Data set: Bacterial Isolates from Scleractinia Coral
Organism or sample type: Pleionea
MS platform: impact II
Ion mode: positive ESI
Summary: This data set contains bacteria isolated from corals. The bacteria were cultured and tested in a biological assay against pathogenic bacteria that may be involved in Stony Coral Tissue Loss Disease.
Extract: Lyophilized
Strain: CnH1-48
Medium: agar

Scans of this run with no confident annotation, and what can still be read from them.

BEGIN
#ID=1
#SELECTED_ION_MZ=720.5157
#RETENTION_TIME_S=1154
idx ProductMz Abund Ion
1 718.5013 100
2 702.5067 79 C38H73NO8P+
3 577.4819 43 C36H65O5+
4 561.4874 77 C36H65O4+
5 549.4869 32 C35H65O4+
6 313.2740 22 C19H37O3+
7 292.2635 9 C19H34NO+
8 265.2167 18 C17H29O2+
9 249.2214 6 C17H29O+
10 239.2370 12 C16H31O+
11 237.2216 35 C16H29O+
12 219.2110 4
13 175.1467 6
14 169.1225 39 C10H17O2+
15 155.1434 9 C10H19O+
16 149.1318 8 C11H17+
17 137.1324 14 C10H17+
18 135.1172 15 C10H15+
19 123.1168 25 C9H15+
20 111.1171 11 C8H15+
21 109.1012 50 C8H13+
22 97.1010 17 C7H13+
23 95.0855 56 C7H11+
24 81.0698 30 C6H9+
25 71.0853 6 C5H11+
26 67.0540 7 C5H7+
END
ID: Tentative composition C38H75NO9P+. This ion alone may not settle the call.

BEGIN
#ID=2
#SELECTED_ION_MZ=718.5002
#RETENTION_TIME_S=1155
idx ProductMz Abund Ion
1 718.5016 100 C38H73NO9P+ precursor
2 702.5071 35
3 577.4811 39 C36H65O5+
4 561.4869 38 C36H65O4+
5 339.2536 12 C20H35O4+
6 323.2587 3 C20H35O3+
7 313.2737 19 C19H37O3+
8 308.2592 9 C19H34NO2+
9 282.2802 7 C18H36NO+
10 265.2162 19 C17H29O2+
11 239.2371 10 C16H31O+
12 237.2212 39 C16H29O+
13 223.2072 4
14 209.1539 4 C13H21O2+
15 169.1223 47 C10H17O2+
16 155.1429 11 C10H19O+
17 149.1320 7 C11H17+
18 137.1321 12 C10H17+
19 125.0956 5 C8H13O+
20 123.1166 19 C9H15+
21 111.1168 10 C8H15+
22 109.1011 53 C8H13+
23 99.1171 3 C7H15+
24 97.1009 14 C7H13+
25 95.0854 48 C7H11+
26 81.0694 27 C6H9+
27 71.0851 7 C5H11+
END
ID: Tentative composition C38H73NO9P+.

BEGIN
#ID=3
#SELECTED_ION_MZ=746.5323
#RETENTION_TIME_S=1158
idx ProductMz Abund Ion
1 744.5159 26
2 728.5219 100 C40H75NO8P+
3 604.5035 4
4 603.4993 11 C38H67O5+
5 587.5032 85 C38H67O4+
6 575.5032 46 C37H67O4+
7 339.2896 19 C21H39O3+
8 325.2738 4
9 323.2579 8 C20H35O3+
10 308.2952 6 C20H38NO+
11 305.2473 3
12 292.2636 15 C19H34NO+
13 265.2530 21 C18H33O+
14 251.2372 5 C17H31O+
15 249.2216 8 C17H29O+
16 237.2216 16 C16H29O+
17 231.2114 6 C17H27+
18 175.1484 8 C13H19+
19 169.1226 14 C10H17O2+
20 163.1495 6
21 155.1436 4 C10H19O+
22 155.0110 3
23 151.1483 5 C11H19+
24 149.1327 14 C11H17+
25 137.1326 11 C10H17+
26 135.1168 23 C10H15+
27 125.0964 3
28 123.1169 23 C9H15+
29 121.1014 23 C9H13+
30 111.1168 12 C8H15+
31 109.1012 45 C8H13+
32 97.1012 23 C7H13+
33 95.0854 54 C7H11+
34 83.0854 24 C6H11+
35 81.0697 35 C6H9+
36 69.0698 8 C5H9+
END
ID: Likely formula C40H76NO9P ([M+H]+, ion C40H77NO9P+).

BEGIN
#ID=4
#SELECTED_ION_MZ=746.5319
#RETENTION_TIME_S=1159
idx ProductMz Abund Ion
1 744.5163 35
2 728.5211 100 C40H75NO8P+
3 716.5215 6 C39H75NO8P+
4 603.4981 13 C38H67O5+
5 587.5023 90 C38H67O4+
6 575.5020 45 C37H67O4+
7 339.2896 23 C21H39O3+
8 323.2583 9 C20H35O3+
9 308.2943 6 C20H38NO+
10 292.2639 18 C19H34NO+
11 265.2520 26 C18H33O+
12 249.2212 9 C17H29O+
13 247.2416 8 C18H31+
14 237.2209 24 C16H29O+
15 231.2108 10 C17H27+
16 180.1382 6 C11H18NO+
17 175.1479 9 C13H19+
18 169.1219 24 C10H17O2+
19 163.1473 8 C12H19+
20 155.1434 8 C10H19O+
21 155.0100 4 C3H8O5P+
22 151.1475 6 C11H19+
23 149.1322 20 C11H17+
24 137.1323 14 C10H17+
25 135.1166 29 C10H15+
26 125.0961 4 C8H13O+
27 123.1167 28 C9H15+
28 121.1008 28 C9H13+
29 111.1168 16 C8H15+
30 109.1008 59 C8H13+
31 99.0803 5 C6H11O+
32 97.1009 29 C7H13+
33 95.0853 70 C7H11+
34 83.0853 27 C6H11+
35 81.0696 40 C6H9+
36 69.0694 11 C5H9+
END
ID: Likely formula C40H76NO9P ([M+H]+, ion C40H77NO9P+).

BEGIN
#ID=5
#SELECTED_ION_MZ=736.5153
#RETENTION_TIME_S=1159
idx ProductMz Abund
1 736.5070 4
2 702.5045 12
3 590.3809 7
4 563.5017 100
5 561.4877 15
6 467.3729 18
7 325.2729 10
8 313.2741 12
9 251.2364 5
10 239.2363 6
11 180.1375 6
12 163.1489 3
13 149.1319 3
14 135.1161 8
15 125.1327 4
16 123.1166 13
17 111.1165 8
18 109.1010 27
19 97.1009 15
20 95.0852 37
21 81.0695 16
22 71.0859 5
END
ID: Low-mass fragments fit 135.1161 C10H15+, 123.1166 C9H15+, 111.1165 C8H15+, 109.1010 C8H13+, 97.1009 C7H13+, 95.0852 C7H11+, 81.0695 C6H9+, 71.0859 C5H11+. Tentative formulas, best first: C45H70NO7+ (100% of fragment height); C38H75NO10P+ (100% of fragment height). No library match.

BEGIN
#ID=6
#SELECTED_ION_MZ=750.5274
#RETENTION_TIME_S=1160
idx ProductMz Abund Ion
1 750.5274 34 C39H77NO10P+ precursor
2 732.5167 11 C39H75NO9P+
3 729.5255 16
4 716.5204 61
5 609.5075 11 C37H69O6+
6 604.3965 69 C31H59NO8P+
7 591.4983 19 C37H67O5+
8 588.5058 20
9 575.5030 100 C37H67O4+
10 495.4045 12 C30H55O5+
11 481.3884 34 C29H53O5+
12 381.2994 9 C23H41O4+
13 352.1519 25
14 334.1412 11 C14H25NO6P+
15 327.2891 30 C20H39O3+
16 323.2583 10 C20H35O3+
17 296.1256 10 C11H23NO6P+
18 278.1146 17 C11H21NO5P+
19 249.2210 11 C17H29O+
20 198.1490 13 C11H20NO2+
21 180.1382 70 C11H18NO+
22 175.1479 14 C13H19+
23 149.1325 13 C11H17+
24 137.1322 12 C10H17+
25 135.1169 16 C10H15+
26 123.1169 34 C9H15+
27 121.1009 15 C9H13+
28 111.1168 14 C8H15+
29 109.1011 64 C8H13+
30 97.1007 24 C7H13+
31 95.0851 77 C7H11+
32 93.0696 15 C7H9+
33 85.1010 15 C6H13+
34 83.0852 30 C6H11+
35 81.0696 39 C6H9+
36 69.0694 10 C5H9+
END
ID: Tentative composition C39H77NO10P+.

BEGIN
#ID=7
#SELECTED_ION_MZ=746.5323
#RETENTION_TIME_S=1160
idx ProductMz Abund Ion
1 744.5160 43
2 728.5216 100 C40H75NO8P+
3 716.5229 9 C39H75NO8P+
4 603.4980 13 C38H67O5+
5 587.5030 85 C38H67O4+
6 575.5027 48 C37H67O4+
7 339.2895 16 C21H39O3+
8 323.2584 9 C20H35O3+
9 292.2630 13 C19H34NO+
10 279.2319 3
11 265.2521 19 C18H33O+
12 249.2208 6 C17H29O+
13 237.2211 21 C16H29O+
14 180.1380 8 C11H18NO+
15 175.1479 7 C13H19+
16 169.1225 26 C10H17O2+
17 163.1485 7 C12H19+
18 155.1427 7 C10H19O+
19 155.0108 3
20 151.1477 4 C11H19+
21 149.1322 16 C11H17+
22 137.1324 11 C10H17+
23 135.1166 22 C10H15+
24 125.0960 3
25 123.1165 20 C9H15+
26 121.1011 18 C9H13+
27 111.1168 11 C8H15+
28 109.1010 44 C8H13+
29 97.1010 23 C7H13+
30 95.0852 52 C7H11+
31 85.1006 4 C6H13+
32 81.0698 28 C6H9+
33 67.0540 9 C5H7+
END
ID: Likely formula C40H76NO9P ([M+H]+, ion C40H77NO9P+).

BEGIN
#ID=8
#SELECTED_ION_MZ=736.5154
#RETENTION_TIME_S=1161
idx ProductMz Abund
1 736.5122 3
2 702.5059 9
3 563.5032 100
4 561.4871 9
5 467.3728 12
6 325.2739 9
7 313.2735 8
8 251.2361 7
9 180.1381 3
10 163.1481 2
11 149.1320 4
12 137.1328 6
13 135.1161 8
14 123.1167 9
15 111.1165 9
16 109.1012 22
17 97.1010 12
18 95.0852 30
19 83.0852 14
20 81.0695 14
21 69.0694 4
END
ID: Low-mass fragments fit 137.1328 C10H17+, 135.1161 C10H15+, 123.1167 C9H15+, 111.1165 C8H15+, 109.1012 C8H13+, 97.1010 C7H13+, 95.0852 C7H11+, 83.0852 C6H11+, 81.0695 C6H9+. Tentative formulas, best first: C45H70NO7+ (100% of fragment height); C38H75NO10P+ (100% of fragment height). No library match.
